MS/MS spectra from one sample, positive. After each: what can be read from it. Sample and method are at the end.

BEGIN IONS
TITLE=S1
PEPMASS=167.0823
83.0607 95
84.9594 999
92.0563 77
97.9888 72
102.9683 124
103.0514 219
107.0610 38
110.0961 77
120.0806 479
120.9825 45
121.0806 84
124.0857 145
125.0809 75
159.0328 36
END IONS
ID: By mass alone: 120.0806 C8H10N+, 83.0607 C4H7N2+. Possible markers: 120.0806 (phenylalanine immonium). Elutes at 316 s.

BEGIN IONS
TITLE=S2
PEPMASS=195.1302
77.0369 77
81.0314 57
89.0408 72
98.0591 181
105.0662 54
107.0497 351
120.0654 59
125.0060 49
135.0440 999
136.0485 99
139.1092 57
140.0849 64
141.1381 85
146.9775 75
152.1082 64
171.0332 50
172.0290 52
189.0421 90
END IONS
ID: No annotation. Elutes at 260 s.

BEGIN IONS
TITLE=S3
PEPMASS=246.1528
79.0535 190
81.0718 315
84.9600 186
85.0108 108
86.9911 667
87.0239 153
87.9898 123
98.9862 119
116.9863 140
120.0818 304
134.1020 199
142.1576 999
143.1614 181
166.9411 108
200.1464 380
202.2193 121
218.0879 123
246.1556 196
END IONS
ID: Ion formula probably C12H24NO2S+. Elutes at 239 s.

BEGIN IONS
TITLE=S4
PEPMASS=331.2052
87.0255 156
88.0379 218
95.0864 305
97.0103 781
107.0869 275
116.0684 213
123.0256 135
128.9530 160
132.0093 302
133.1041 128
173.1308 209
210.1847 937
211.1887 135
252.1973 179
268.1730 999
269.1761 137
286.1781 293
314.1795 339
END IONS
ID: Tentative formulas, best first: C16H31N2O3S+ (score 0.75, explains 53%). The first would be C16H30N2O3S as [M+H]+. Under C16H31N2O3S+: assigned ions: 314.1795 C16H28NO3S+, 268.1730 C15H26NOS+, 210.1847 C13H24NO+, 133.1041 C7H17S+, 123.0256 C7H7S+, 97.0103 C5H5S+, 95.0864 C7H11+, 87.0255 C4H7S+. Precursor loses NH3 to 314.1795. Elutes at 196 s.

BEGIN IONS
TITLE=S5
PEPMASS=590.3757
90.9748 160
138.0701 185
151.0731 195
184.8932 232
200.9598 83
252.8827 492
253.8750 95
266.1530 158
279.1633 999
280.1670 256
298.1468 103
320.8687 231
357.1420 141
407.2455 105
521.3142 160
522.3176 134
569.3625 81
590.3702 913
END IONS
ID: Unassigned. Elutes at 421 s.

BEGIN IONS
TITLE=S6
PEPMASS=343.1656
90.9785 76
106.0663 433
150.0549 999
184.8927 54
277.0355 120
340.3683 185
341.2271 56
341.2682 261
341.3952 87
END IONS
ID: Likely formula C19H22N2O4 ([M+H]+, ion C19H23N2O4+). Elutes at 394 s.

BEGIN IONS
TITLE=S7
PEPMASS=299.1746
80.9473 144
83.0869 82
84.9590 57
106.0646 999 C7H8N+ (C11H15NO2 lost)
107.0687 178
155.0614 52
158.9300 79
162.9208 54
162.9372 69
163.0312 61
176.9352 66
188.1385 117
191.0048 41
198.9807 55
224.1232 70
230.9899 102
250.0588 63
283.0341 50
END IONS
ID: Ion formula probably C18H23N2O2+. A better scan would help confirm this. Confidence 0.78. Elutes at 326 s.

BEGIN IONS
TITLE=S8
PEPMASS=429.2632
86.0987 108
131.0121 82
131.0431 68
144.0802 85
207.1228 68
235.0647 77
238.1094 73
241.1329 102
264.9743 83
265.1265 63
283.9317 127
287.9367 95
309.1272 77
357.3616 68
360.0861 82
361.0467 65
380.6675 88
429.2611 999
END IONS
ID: Ion formula probably C24H38NaO5+. A better scan would help confirm this. Elutes at 267 s.

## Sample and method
Organism: Propionibacterium humerusii
MS platform: maXis
Study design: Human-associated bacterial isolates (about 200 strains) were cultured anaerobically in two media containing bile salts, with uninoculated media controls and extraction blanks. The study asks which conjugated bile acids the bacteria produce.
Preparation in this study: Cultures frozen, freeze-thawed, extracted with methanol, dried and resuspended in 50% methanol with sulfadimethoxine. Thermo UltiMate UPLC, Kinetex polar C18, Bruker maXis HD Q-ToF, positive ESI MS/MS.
This injection: material: bacterial culture; strain: Propionibacterium acnes HL037PA2; time: 72 h anaerobic incubation; method: polar C18 reverse phase, positive ESI, maXis Q-ToF; medium: reinforced clostridial medium with bile salts; extract: methanol
Title: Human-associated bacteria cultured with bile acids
